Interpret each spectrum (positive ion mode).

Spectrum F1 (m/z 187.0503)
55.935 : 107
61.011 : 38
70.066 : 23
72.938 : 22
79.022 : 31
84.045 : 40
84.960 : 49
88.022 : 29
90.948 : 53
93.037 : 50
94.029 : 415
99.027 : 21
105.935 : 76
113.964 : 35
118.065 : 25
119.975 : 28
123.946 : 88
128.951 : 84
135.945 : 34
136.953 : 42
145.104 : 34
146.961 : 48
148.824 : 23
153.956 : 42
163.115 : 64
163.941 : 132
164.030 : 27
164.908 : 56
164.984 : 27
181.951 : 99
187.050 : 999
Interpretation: The ion at 94.029 would be the monomer if this is a proton-bound dimer. Fragments with one fitting formula: 94.029 C5H4NO+, 84.045 C4H6NO+. Elutes at 7.2 min.

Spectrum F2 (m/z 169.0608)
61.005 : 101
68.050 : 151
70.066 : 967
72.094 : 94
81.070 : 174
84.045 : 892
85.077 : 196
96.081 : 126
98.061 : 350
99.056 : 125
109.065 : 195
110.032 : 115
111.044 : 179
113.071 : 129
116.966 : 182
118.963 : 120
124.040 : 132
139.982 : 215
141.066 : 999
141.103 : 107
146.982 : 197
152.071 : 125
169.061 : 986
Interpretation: Ion C7H9N2O3+, likely [M+H]+ of C7H8N2O3; structure open. Elutes at 7.0 min.
Assigned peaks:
- 68.050 C4H6N+
- 70.066 C4H8N+
- 81.070 C6H9+
- 84.045 C4H6NO+
- 85.077 C4H9N2+
- 98.061 C5H8NO+
- 99.056 C4H7N2O+
- 111.044 C6H7O2+
- 113.071 C5H9N2O+
- 124.040 C6H6NO2+
- 141.066 C6H9N2O2+
- 169.061 C7H9N2O3+ (precursor)

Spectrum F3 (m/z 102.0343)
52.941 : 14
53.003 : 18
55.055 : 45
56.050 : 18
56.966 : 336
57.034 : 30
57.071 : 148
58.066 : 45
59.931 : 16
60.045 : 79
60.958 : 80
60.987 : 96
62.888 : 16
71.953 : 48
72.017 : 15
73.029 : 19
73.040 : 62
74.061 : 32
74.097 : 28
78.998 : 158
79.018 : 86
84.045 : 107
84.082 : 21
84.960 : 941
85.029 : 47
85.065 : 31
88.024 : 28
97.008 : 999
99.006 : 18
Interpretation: No annotation. Elutes at 8.5 min.

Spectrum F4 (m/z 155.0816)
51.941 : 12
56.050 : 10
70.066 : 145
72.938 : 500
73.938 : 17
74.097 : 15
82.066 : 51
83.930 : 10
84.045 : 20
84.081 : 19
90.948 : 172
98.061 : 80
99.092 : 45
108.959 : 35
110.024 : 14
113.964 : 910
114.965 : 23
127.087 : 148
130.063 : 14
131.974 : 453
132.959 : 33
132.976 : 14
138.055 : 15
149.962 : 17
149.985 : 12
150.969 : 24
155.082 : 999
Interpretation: The ion is C7H11N2O2+. Some main peaks are unassigned, so the spectrum may be mixed. Elutes at 7.5 min.

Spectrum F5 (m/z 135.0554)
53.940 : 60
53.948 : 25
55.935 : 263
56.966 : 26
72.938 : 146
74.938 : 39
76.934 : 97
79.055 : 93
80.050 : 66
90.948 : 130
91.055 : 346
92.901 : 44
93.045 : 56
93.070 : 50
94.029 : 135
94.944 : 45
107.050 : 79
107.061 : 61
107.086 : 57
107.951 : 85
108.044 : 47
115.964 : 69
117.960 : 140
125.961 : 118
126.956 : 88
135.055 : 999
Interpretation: The ion is C7H7N2O+. Elutes at 7.1 min.

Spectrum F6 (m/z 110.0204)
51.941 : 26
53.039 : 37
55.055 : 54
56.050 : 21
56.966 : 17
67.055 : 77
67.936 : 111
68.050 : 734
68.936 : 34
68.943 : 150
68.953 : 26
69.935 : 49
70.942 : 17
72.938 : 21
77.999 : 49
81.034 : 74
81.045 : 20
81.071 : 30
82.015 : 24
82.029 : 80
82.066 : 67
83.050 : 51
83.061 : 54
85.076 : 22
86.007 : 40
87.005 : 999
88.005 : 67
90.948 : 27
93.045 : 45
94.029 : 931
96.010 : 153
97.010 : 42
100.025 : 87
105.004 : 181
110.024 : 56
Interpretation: Reads as magnesium adduct ion (MgC2H4N3O+). A better scan would help confirm this. Elutes at 7.9 min.

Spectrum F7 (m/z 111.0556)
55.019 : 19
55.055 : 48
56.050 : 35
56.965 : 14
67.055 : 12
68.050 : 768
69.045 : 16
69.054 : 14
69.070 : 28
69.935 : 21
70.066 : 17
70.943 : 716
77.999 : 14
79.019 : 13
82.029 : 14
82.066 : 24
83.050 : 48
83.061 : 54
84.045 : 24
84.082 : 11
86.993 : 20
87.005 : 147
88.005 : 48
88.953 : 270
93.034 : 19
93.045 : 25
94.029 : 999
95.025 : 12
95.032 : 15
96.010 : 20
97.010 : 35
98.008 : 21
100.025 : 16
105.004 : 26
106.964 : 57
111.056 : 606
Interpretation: Ion C5H7N2O+, likely [M+H]+ of C5H6N2O; structure open. Elutes at 8.4 min.
Candidates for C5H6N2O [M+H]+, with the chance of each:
- 1H-Pyrrole-2-carboxamide, NC(=O)c1ccc[nH]1: 0.08
- 1,3-dihydro-1,3-diazepin-2-one, O=C1NC=CC=CN1: 0.08
- 2,4-diazabicyclo[3.2.0]hept-6-en-3-one, O=C1NC2C=CC2N1: 0.03
- not listed: 0.81
Assigned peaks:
- 55.055 C4H7+
- 68.050 C4H6N+
- 83.061 C4H7N2+
- 94.029 C5H4NO+
- 111.056 C5H7N2O+ (precursor)

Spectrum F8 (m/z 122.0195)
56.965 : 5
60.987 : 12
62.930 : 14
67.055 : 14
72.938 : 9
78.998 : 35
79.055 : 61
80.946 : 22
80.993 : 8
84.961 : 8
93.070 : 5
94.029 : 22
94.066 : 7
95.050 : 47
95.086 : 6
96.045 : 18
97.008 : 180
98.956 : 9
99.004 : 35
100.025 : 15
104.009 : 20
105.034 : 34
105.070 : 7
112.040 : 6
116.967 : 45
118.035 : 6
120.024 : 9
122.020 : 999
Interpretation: Losses from the precursor: H2O to 104.009. Elutes at 7.8 min.

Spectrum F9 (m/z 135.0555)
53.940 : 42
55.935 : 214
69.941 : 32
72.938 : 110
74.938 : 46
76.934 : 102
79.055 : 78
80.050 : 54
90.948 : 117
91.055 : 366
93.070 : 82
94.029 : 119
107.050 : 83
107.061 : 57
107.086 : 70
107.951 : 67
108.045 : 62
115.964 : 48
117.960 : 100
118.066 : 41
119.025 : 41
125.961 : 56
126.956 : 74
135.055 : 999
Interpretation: The ion is C7H7N2O+. Elutes at 7.6 min.

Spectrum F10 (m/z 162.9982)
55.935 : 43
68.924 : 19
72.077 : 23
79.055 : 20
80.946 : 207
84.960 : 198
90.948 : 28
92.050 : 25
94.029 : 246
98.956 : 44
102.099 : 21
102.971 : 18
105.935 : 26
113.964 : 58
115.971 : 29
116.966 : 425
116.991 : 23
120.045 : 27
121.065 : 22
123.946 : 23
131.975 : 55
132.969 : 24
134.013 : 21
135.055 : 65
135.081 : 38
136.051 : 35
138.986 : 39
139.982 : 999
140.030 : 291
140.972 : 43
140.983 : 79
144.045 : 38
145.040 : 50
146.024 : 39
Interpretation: Reads as inorganic or metal-containing ion. Elutes at 7.1 min.

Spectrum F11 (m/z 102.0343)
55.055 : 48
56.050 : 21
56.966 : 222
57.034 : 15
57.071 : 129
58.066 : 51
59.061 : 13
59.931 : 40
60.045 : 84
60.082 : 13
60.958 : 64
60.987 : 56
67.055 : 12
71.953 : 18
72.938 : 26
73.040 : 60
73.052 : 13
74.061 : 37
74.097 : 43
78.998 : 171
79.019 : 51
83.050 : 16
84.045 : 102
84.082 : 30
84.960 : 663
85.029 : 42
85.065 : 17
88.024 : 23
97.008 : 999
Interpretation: Not annotated. Elutes at 7.0 min.

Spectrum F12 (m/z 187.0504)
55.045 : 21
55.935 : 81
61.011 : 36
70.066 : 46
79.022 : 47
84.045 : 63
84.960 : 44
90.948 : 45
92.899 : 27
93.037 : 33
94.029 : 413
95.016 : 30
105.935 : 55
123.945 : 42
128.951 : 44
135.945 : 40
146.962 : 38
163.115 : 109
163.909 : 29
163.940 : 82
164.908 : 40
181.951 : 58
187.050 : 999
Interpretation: The ion at 94.029 would be the monomer if this is a proton-bound dimer. Fragments with one fitting formula: 94.029 C5H4NO+, 84.045 C4H6NO+. Elutes at 8.2 min.

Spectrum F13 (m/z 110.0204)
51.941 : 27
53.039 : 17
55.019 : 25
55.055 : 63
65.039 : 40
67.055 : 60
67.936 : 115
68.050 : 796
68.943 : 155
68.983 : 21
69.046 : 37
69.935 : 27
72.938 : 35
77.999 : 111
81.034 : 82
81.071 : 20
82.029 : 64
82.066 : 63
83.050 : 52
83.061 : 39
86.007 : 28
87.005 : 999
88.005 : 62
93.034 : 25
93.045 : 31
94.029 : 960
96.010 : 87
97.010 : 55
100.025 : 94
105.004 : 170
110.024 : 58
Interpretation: No annotation. Elutes at 8.4 min.

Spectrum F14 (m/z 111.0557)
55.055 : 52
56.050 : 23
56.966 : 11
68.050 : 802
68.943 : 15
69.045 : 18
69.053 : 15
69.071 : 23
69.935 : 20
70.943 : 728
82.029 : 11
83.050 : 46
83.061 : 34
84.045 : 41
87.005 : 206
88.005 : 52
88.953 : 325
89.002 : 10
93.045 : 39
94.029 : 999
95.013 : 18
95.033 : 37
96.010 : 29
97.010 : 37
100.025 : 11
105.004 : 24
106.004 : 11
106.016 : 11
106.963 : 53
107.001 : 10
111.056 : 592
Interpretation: Ion C5H7N2O+, likely [M+H]+ of C5H6N2O; structure open. Elutes at 7.9 min.
Candidates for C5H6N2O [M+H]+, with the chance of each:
- 1H-Pyrrole-2-carboxamide, NC(=O)c1ccc[nH]1: 0.08
- 1,3-dihydro-1,3-diazepin-2-one, O=C1NC=CC=CN1: 0.08
- 2,4-diazabicyclo[3.2.0]hept-6-en-3-one, O=C1NC2C=CC2N1: 0.03
- not listed: 0.81
Assigned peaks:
- 55.055 C4H7+
- 68.050 C4H6N+
- 84.045 C4H6NO+
- 94.029 C5H4NO+
- 111.056 C5H7N2O+ (precursor)

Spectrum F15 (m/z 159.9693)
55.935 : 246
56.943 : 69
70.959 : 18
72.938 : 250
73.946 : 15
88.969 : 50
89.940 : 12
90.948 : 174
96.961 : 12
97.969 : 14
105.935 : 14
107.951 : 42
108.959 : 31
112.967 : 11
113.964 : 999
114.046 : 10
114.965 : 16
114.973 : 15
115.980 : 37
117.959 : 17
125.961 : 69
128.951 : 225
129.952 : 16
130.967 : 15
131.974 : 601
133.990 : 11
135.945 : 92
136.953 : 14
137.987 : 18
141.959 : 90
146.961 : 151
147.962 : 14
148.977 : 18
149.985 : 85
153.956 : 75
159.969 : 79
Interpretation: Reads as inorganic or metal-containing ion. Elutes at 8.5 min.

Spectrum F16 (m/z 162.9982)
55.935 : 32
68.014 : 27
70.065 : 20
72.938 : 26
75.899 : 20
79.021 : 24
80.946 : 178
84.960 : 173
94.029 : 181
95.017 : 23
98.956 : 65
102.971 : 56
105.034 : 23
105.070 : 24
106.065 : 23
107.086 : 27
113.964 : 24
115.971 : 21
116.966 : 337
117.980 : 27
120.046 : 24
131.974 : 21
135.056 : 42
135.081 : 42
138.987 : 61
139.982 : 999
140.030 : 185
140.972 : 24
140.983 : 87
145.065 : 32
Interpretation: Reads as inorganic or metal-containing ion. Elutes at 7.6 min.

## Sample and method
MS platform: Q Exactive
Method: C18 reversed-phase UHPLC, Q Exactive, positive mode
Run type: blank
Study: Lab Serum Samples - No Phree Kit 020520
